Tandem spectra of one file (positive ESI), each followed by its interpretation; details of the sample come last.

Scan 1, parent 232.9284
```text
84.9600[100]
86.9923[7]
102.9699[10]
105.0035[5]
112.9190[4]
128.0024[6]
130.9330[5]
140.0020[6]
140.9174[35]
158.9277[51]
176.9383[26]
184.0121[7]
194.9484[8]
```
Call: Likely inorganic or metal-containing ion. (p = 0.80). It comes off at 14 s.

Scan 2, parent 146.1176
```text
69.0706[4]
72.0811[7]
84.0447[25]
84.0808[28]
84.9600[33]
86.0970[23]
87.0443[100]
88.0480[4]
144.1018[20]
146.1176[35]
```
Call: Tentatively Acetylcholine, CC(=O)OCC[N+](C)(C)C (C7H16NO2, [M]+). (p = 0.55). It comes off at 16 s.
Possible structures for C7H16NO2 [M]+ (probability): Acetylcholine, CC(=O)OCC[N+](C)(C)C 55% | Deoxycarnitine, C[N+](C)(C)CCCC(=O)O 9% | not listed 36%
Annotated peaks: m/z 146.1176 C7H16NO2+ (precursor) | m/z 87.0443 C4H7O2+ (C3H9N lost) | m/z 86.0970 C5H12N+ (C2H4O2 lost) | m/z 84.0808 C5H10N+ (C2H6O2 lost) | m/z 84.0447 C4H6NO+ (C3H10O lost) | m/z 72.0811 C4H10N+ (C3H6O2 lost) | m/z 69.0706 C5H9+ (C2H7NO2 lost)

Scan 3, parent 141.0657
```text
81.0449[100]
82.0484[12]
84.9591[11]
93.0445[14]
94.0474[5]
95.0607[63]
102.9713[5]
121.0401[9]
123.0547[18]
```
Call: Tentatively imidazole propionate, O=C(O)CCc1c[nH]cn1 (C6H8N2O2, [M+H]+). Likely class: Azoles. (p = 0.69). It comes off at 17 s.
Possible structures for C6H8N2O2 [M+H]+ (probability): imidazole propionate, O=C(O)CCc1c[nH]cn1 69% | not listed 31%
Annotated peaks: m/z 123.0547 C6H7N2O+ (H2O lost) | m/z 95.0607 C5H7N2+ (CH2O2 lost) | m/z 93.0445 C5H5N2+ (CH4O2 lost) | m/z 81.0449 C4H5N2+ (C2H4O2 lost)

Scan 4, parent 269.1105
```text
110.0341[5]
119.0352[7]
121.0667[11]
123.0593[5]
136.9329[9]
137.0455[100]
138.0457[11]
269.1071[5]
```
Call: By mass alone: 137.0455 C5H5N4O+, 119.0352 C5H3N4+. It comes off at 28 s.

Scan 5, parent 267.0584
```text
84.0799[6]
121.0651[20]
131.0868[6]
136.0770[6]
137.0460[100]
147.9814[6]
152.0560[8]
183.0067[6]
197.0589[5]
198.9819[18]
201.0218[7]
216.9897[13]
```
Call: By mass alone: 137.0460 C5H5N4O+. It comes off at 34 s.

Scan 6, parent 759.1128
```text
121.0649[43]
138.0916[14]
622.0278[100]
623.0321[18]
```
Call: By mass alone: 138.0916 C8H12NO+, 121.0649 C8H9O+. It comes off at 37 s.

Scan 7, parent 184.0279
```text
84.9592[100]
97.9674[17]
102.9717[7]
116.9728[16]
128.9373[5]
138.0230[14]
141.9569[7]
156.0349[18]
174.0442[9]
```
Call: Likely inorganic or metal-containing ion. (p = 0.80). It comes off at 74 s.

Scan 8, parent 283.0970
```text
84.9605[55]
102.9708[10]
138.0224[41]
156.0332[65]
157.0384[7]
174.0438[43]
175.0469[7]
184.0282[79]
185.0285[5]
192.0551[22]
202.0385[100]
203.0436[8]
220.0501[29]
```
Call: Reads as calcium adduct ion (CaC11H19N2O4+). (p = 0.78). It comes off at 74 s.

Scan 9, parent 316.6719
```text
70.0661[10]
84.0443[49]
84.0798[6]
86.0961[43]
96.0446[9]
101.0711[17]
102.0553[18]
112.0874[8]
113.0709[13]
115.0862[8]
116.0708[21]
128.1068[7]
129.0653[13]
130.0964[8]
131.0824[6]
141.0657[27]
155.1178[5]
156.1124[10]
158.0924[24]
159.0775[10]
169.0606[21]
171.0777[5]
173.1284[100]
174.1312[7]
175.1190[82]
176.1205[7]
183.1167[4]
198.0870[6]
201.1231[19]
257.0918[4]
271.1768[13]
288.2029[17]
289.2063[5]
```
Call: By mass alone: 116.0708 C5H10NO2+, 115.0862 C5H11N2O+, 113.0709 C5H9N2O+, 102.0553 C4H8NO2+, 101.0711 C4H9N2O+, 96.0446 C5H6NO+, 86.0961 C5H12N+, 84.0443 C4H6NO+. It comes off at 175 s.

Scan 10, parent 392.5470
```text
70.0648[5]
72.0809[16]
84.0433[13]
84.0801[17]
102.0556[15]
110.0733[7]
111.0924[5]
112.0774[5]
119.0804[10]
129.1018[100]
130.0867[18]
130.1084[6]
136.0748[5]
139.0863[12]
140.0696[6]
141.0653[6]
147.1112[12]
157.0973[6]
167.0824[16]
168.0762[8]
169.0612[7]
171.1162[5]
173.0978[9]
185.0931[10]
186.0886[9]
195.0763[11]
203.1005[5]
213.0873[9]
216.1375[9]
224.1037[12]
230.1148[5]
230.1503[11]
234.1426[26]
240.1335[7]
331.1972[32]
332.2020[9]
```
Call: By mass alone: 169.0612 C7H9N2O3+, 168.0762 C7H10N3O2+, 157.0973 C7H13N2O2+, 139.0863 C7H11N2O+, 130.0867 C6H12NO2+, 129.1018 C6H13N2O+, 72.0809 C4H10N+. It comes off at 175 s.

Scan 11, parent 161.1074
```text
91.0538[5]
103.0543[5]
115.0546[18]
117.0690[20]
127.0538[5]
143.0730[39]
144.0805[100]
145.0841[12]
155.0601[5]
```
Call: Likely Tryptamine, NCCc1c[nH]c2ccccc12 (C10H12N2, [M+H]+). Likely class: Indoles and derivatives. (p = 0.83). It comes off at 180 s.
Possible structures for C10H12N2 [M+H]+ (probability): Tryptamine, NCCc1c[nH]c2ccccc12 83% | not listed 17%
Annotated peaks: m/z 144.0805 C10H10N+ (NH3 lost) | m/z 143.0730 C10H9N+• | m/z 117.0690 C9H9+ (CH4N2 lost) | m/z 115.0546 C9H7+ (CH6N2 lost) | m/z 103.0543 C8H7+ (C2H6N2 lost) | m/z 91.0538 C7H7+ (C3H6N2 lost)

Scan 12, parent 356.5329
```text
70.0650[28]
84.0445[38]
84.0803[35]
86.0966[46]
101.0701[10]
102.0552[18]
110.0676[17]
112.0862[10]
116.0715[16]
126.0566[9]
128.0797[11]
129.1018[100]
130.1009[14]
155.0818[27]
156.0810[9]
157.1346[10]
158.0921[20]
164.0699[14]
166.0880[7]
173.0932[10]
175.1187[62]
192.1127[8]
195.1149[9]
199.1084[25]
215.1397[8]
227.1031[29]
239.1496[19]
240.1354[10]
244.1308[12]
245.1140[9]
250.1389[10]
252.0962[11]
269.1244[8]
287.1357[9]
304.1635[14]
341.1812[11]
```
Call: By mass alone: 156.0810 C11H10N+, 155.0818 C7H11N2O2+, 129.1018 C6H13N2O+, 102.0552 C4H8NO2+, 86.0966 C5H12N+, 84.0803 C5H10N+, 84.0445 C4H6NO+, 70.0650 C4H8N+. It comes off at 181 s.

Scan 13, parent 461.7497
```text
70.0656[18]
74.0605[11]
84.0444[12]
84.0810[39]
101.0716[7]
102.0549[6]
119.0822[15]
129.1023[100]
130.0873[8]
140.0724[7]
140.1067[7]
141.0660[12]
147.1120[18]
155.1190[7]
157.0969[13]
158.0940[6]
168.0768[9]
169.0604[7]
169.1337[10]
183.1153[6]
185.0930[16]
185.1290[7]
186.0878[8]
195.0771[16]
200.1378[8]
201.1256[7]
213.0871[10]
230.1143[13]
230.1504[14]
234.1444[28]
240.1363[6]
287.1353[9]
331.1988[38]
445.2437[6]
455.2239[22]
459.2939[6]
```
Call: By mass alone: 169.1337 C9H17N2O+, 169.0604 C7H9N2O3+, 168.0768 C7H10N3O2+, 157.0969 C7H13N2O2+, 141.0660 C6H9N2O2+, 140.1067 C8H14NO+, 129.1023 C6H13N2O+, 102.0549 C4H8NO2+, 84.0810 C5H10N+, 84.0444 C4H6NO+, 74.0605 C3H8NO+, 70.0656 C4H8N+. It comes off at 186 s.

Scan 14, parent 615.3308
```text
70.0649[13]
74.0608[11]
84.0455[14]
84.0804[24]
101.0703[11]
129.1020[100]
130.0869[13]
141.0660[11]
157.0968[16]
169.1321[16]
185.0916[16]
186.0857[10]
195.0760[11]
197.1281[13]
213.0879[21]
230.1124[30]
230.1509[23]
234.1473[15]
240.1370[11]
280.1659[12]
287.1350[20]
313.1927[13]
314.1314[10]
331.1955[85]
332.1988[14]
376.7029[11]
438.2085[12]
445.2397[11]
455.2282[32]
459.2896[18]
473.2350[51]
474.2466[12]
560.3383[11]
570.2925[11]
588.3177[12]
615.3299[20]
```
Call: By mass alone: 157.0968 C7H13N2O2+, 141.0660 C6H9N2O2+, 129.1020 C6H13N2O+, 84.0804 C5H10N+, 70.0649 C4H8N+. It comes off at 187 s.

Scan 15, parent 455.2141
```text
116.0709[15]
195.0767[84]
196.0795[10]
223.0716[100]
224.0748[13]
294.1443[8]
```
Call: Ion formula probably C20H31N4O8+. Another ion of the same compound would help confirm this. (p = 0.50). It comes off at 188 s.
Annotated peaks: m/z 294.1443 C14H20N3O4+ (C6H11NO4 lost) | m/z 223.0716 C10H11N2O4+ | m/z 195.0767 C9H11N2O3+ | m/z 116.0709 C5H10NO2+

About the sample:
Species: Acinonyx jubatus
Acquired on: maXis
Sample: treatment: diet change to new meat diet; time: DAY 6; material: feces; method: C18 positive ESI maXis; health: healthy
Project: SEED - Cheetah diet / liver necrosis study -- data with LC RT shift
